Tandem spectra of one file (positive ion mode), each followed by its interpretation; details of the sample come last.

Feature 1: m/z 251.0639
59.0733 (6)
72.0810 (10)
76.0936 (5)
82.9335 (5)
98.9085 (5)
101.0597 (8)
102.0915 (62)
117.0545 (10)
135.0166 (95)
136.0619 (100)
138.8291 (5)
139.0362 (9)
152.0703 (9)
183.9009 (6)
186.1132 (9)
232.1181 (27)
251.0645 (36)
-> Best ion formula, uncertain: C9H12N2NaO5+. It comes off at 22 s.

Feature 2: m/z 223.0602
57.9557 (4)
82.1095 (5)
84.9595 (6)
149.0597 (27) = C9H9O2+ loss of C2H2O3
163.0392 (100) = C9H7O3+ loss of C2H4O2
176.9794 (6)
177.0547 (41) = C10H9O3+ loss of CH2O2
205.0488 (11) = C11H9O4+ loss of H2O
206.1173 (13)
219.0299 (6)
223.0603 (63) = precursor
-> C11H11O5+; most likely C11H10O5 as [M+H]+. No structure assigned. Estimated probability 0.81. It comes off at 32 s.

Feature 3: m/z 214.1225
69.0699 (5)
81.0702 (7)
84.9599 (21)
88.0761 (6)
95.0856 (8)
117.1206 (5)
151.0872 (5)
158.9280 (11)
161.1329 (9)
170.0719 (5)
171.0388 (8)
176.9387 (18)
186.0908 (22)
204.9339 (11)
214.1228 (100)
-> Best ion formula, uncertain: C14H16NO+. A better scan would help confirm this. It comes off at 195 s.

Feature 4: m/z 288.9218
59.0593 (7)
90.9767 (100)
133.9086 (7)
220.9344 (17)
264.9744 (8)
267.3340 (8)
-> Likely inorganic or metal-containing ion. Estimated probability 0.65. It comes off at 232 s.

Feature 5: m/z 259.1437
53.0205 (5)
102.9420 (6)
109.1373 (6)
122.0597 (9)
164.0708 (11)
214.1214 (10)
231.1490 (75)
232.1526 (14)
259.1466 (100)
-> Losses from the precursor: CO to 231.1490, CH3NO to 214.1214. Tentative formulas, best first: C15H19N2O2+ (score 0.57, explains 52%). The first would be C15H18N2O2 as [M+H]+. Under C15H19N2O2+: fragment formulas: 231.1490 C14H19N2O+, 164.0708 C9H10NO2+, 122.0597 C7H8NO+. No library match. It comes off at 233 s.

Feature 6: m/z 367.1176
107.0044 (4)
153.8852 (5)
195.0960 (5)
237.1103 (4)
279.0657 (32) = C17H11O4+ loss of C4H8O2
280.0727 (13) = C17H12O4+•
281.0794 (8)
367.1178 (100) = precursor
-> Best ion formula, uncertain: C21H19O6+. Estimated probability 0.74. It comes off at 243 s.

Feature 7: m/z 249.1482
50.0380 (6)
65.0514 (6)
79.0544 (15) = C6H7+
81.0702 (16) = C6H9+
85.9217 (7)
86.9821 (7)
107.0855 (21) = C8H11+
109.0648 (10) = C7H9O+
137.0596 (100) = C8H9O2+
138.0633 (10)
185.1328 (8) = C14H17+ loss of CH2O2 + H2O
249.1480 (18) = precursor
-> C15H21O3+; most likely C15H20O3 as [M+H]+. No structure assigned. Estimated probability 0.82. It comes off at 257 s.

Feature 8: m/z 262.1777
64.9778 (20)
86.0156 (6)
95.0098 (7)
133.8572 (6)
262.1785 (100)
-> Composition C14H25NNaO2+; not identified further. This ion alone may not settle the call. It comes off at 291 s.

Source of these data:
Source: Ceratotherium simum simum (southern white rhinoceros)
Acquired on: Q Exactive
This injection: health: healthy; sex: female; extract: methanol-water (1:1); method: C18 reverse phase, positive ESI, Q Exactive; material: feces
Data set: SD Zoo - Rhino fecal samples 2019
